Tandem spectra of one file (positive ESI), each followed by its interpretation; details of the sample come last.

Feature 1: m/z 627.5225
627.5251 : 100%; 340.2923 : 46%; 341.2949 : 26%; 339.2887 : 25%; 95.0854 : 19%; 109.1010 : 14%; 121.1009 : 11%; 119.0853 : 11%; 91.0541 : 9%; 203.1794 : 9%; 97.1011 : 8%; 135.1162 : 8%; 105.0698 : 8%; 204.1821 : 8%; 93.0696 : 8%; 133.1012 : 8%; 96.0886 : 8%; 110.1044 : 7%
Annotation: Low-mass fragments fit 135.1162 C10H15+, 133.1012 C10H13+, 121.1009 C9H13+, 119.0853 C9H11+, 109.1010 C8H13+, 105.0698 C8H9+, 97.1011 C7H13+, 95.0854 C7H11+, 93.0696 C7H9+, 91.0541 C7H7+. Eluted at 44.6 min.

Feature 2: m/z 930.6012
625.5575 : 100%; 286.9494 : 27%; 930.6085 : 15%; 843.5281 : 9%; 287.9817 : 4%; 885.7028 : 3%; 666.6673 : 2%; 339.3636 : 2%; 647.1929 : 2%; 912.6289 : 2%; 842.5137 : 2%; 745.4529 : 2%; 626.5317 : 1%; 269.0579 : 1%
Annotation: Tentative composition C49H89NO13P+. A better scan would help confirm this. Eluted at 44.6 min.

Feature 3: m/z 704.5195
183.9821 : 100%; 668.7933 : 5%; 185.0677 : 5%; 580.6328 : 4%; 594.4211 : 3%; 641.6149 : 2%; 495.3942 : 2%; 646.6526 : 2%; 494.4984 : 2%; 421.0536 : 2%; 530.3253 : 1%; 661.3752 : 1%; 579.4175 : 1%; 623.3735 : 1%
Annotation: Tentative composition C38H75NO8P+. A better scan would help confirm this. Much of the strong signal is not assigned to this ion. Eluted at 44.7 min.

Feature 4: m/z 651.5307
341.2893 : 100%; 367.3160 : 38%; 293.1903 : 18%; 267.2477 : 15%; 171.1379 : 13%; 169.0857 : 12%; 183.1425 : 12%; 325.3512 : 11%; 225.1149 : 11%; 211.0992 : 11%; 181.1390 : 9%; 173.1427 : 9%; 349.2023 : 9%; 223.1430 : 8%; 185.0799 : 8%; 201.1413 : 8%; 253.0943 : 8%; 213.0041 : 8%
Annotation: Ion formula C43H71O4+; adduct and structure open. A better scan would help confirm this. Much of the strong signal is not assigned to this ion. Eluted at 44.9 min.

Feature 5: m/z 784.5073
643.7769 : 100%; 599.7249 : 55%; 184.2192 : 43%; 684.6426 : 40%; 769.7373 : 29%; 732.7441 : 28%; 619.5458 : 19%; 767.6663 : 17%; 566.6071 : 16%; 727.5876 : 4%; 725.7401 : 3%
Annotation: Tentative composition C42H75NO10P+. A better scan would help confirm this. Much of the strong signal is not assigned to this ion. Eluted at 44.9 min.

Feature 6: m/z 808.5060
183.9627 : 100%; 623.5944 : 20%; 796.5132 : 13%; 589.4074 : 5%; 588.4764 : 4%; 411.1696 : 4% = C24H28O4P+; 166.1856 : 3%; 524.3276 : 3%; 653.2584 : 2%; 606.6909 : 2%; 789.6803 : 1%
Annotation: Ion C44H75NO10P+, likely [M+H]+ of C44H74NO10P; structure open. Likely class: Glycerophospholipids. A better scan would help confirm this. (p = 0.87). Eluted at 45.0 min.

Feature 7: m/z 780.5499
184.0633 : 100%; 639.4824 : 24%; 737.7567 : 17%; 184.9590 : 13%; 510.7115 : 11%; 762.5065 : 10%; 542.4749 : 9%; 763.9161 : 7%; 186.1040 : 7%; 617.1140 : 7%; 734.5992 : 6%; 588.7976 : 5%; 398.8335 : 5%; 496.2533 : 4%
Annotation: Tentative composition C44H79NO8P+. Eluted at 45.1 min.

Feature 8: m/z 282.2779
282.2785 : 100% = C18H36NO+ (precursor); 247.2414 : 36% = C18H31+ loss of H2O + NH3; 265.2520 : 32% = C18H33O+ loss of NH3; 97.1010 : 16% = C7H13+; 135.1165 : 12% = C10H15+; 149.1321 : 12% = C11H17+; 114.0911 : 12% = C6H12NO+; 111.1167 : 11% = C8H15+; 95.0854 : 11% = C7H11+; 128.1067 : 10% = C7H14NO+; 109.1010 : 9% = C8H13+; 121.1009 : 8% = C9H13+; 163.1477 : 8%; 100.0755 : 7% = C5H10NO+; 142.1223 : 7% = C8H16NO+; 111.0802 : 6% = C7H11O+; 123.1166 : 5% = C9H15+; 177.1633 : 5%
Annotation: Tentatively the lipid FA 18:1 amide (C18H35NO, [M+H]+). (p = 0.50). Eluted at 45.1 min.

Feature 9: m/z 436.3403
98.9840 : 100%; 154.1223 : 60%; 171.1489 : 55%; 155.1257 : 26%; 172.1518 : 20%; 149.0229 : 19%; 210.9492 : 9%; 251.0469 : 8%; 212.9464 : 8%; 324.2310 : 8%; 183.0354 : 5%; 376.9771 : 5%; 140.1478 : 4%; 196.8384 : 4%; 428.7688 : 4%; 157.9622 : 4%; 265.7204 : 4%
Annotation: Tentative composition C26H46NO4+. A better scan would help confirm this. Much of the strong signal is not assigned to this ion. Eluted at 45.1 min.

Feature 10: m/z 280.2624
263.2364 : 100% = C18H31O+ loss of NH3; 245.2258 : 100% = C18H29+ loss of H2O + NH3; 95.0854 : 66% = C7H11+; 280.2627 : 60% = C18H34NO+ (precursor); 109.1010 : 57% = C8H13+; 123.1166 : 35% = C9H15+; 97.1010 : 29% = C7H13+; 133.1009 : 28% = C10H13+; 121.1009 : 28% = C9H13+; 114.0911 : 28% = C6H12NO+; 149.1322 : 27% = C11H17+; 147.1165 : 26% = C11H15+; 161.1321 : 25%; 135.1165 : 24% = C10H15+; 163.1477 : 23% = C12H19+; 175.1478 : 20%; 165.1633 : 20% = C12H21+; 128.1066 : 20% = C7H14NO+
Annotation: Likely the lipid FA 18:2 amide (C18H33NO, [M+H]+). (p = 0.77). Eluted at 45.3 min.

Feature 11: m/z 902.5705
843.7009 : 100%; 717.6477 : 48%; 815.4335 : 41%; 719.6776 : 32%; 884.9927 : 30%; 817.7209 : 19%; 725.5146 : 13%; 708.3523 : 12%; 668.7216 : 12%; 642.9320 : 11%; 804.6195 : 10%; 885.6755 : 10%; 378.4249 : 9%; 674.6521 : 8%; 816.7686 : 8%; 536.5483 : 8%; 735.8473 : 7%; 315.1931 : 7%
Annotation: Tentative composition C47H85NO13P+. A better scan would help confirm this. Much of the strong signal is not assigned to this ion. Eluted at 45.5 min.

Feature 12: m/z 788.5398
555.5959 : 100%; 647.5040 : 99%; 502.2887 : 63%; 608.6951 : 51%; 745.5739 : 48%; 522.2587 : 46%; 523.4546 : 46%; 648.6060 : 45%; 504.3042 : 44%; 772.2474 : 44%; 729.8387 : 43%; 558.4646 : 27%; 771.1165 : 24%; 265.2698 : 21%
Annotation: Ion formula C42H79NO10P+; adduct and structure open. Eluted at 45.5 min.

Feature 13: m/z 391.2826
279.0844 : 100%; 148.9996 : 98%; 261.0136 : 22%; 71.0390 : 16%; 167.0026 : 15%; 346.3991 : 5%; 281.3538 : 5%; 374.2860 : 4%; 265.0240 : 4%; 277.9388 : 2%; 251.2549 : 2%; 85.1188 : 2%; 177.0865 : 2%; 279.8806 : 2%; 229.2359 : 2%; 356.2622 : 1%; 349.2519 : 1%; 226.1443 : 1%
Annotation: Tentative composition C24H39O4+. A better scan would help confirm this. Much of the strong signal is not assigned to this ion. Eluted at 45.5 min.

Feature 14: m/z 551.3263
439.2021 : 100% = C26H32O4P+; 383.1393 : 41% = C22H24O4P+; 495.2642 : 10% = C30H40O4P+ loss of C4H8; 327.0769 : 6% = C18H16O4P+
Annotation: Tentatively bis(2,4-ditert-butylphenyl) phenyl phosphate, CC(C)(C)c1ccc(OP(=O)(Oc2ccccc2)Oc2ccc(C(C)(C)C)cc2C(C)(C)C)c(C(C)(C)C)c1 (C34H47O4P, [M+H]+). Likely class: Organic phosphoric acids and derivatives. (p = 0.55). Eluted at 45.6 min.
Structure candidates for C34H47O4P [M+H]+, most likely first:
- bis(2,4-ditert-butylphenyl) phenyl phosphate, CC(C)(C)c1ccc(OP(=O)(Oc2ccccc2)Oc2ccc(C(C)(C)C)cc2C(C)(C)C)c(C(C)(C)C)c1: 55%
- not listed: 45%

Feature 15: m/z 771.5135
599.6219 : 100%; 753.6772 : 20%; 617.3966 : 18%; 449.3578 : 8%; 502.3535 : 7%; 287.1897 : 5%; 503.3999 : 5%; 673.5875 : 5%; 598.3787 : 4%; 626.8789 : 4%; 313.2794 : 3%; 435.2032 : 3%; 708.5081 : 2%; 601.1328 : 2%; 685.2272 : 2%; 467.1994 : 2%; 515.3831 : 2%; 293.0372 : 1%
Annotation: Tentative composition C42H76O10P+. Another ion of the same compound would help confirm this. Much of the strong signal is not assigned to this ion. Eluted at 45.7 min.

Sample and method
Organism or sample type: Mus musculus
Instrument: LTQ Orbitrap Velos
Treatment: West Nile virus E218A mutant
Material: brain cortex
Method: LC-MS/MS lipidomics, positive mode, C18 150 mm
Time: 1 days
Extract: MPLEx chloroform/methanol, lipid phase
Strain: C57BL/6J
Study: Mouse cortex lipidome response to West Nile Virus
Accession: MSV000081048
